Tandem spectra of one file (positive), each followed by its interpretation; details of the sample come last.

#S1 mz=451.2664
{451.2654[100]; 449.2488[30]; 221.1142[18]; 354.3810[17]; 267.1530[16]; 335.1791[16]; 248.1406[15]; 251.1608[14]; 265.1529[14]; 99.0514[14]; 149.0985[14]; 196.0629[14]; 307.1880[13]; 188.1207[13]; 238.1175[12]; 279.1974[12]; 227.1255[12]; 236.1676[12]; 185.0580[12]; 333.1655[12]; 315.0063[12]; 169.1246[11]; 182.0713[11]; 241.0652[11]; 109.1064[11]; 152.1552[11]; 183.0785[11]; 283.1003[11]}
Best ion formula, uncertain: C23H40NaO7+. This spectrum alone may not be enough to confirm it. tR 4.7 min.

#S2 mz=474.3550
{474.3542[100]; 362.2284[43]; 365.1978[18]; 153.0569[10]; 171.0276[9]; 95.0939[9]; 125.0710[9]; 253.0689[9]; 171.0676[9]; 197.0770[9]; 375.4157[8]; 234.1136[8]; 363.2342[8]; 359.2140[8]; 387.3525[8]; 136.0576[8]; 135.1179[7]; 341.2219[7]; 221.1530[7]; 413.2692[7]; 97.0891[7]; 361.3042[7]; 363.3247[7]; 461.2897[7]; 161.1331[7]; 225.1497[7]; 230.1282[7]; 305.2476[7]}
Low-mass fragments fit 161.1331 C12H17+, 125.0710 C6H9N2O+. tR 9.9 min.

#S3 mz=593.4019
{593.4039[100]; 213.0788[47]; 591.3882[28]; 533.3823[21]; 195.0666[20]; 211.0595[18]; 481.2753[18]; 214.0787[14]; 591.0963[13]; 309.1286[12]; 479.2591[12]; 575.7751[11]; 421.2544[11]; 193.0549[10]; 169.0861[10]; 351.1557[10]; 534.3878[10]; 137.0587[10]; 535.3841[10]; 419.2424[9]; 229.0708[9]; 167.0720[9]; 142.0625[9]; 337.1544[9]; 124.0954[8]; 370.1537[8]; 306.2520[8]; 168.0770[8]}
Best ion formula, uncertain: C32H58NaO8+. tR 10.3 min.

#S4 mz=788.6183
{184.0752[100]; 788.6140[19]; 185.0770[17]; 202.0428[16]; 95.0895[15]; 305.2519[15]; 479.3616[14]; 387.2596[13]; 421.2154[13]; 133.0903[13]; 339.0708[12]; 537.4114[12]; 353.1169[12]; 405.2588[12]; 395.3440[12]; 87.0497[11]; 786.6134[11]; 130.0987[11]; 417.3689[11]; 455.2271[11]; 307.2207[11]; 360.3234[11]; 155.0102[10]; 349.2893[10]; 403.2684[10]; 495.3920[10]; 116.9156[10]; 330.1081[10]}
Best ion formula, uncertain: C44H87NO8P+. This scan alone may not settle the call. tR 9.5 min.

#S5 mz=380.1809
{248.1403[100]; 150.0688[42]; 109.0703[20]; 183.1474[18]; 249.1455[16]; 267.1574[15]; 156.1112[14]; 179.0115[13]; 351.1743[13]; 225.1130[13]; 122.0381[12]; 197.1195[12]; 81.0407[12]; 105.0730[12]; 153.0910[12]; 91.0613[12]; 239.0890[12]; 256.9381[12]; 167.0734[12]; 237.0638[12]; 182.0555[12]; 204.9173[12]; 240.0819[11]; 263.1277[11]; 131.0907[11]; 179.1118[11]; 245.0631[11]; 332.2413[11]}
Best ion formula, uncertain: C18H26N3O6+. tR 4.0 min.

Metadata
Source: Mus musculus
Instrument: maXis
This injection: a blank or control run
Study design: Untargeted metabolomics of duodenum tissue from germ-free and specific-pathogen-free mice to see how the gut microbiota shapes the small-intestine metabolome, including bile acids. Several animals per group, with QC mixes and blanks.
This injection: extract: methanol-water (7:3); method: C18 reverse phase, ESI positive, maXis impact HD; material: duodenum tissue
Data set: GF vs. SPF Mouse Duodenum
Tags: duodenum, bile acid, mice
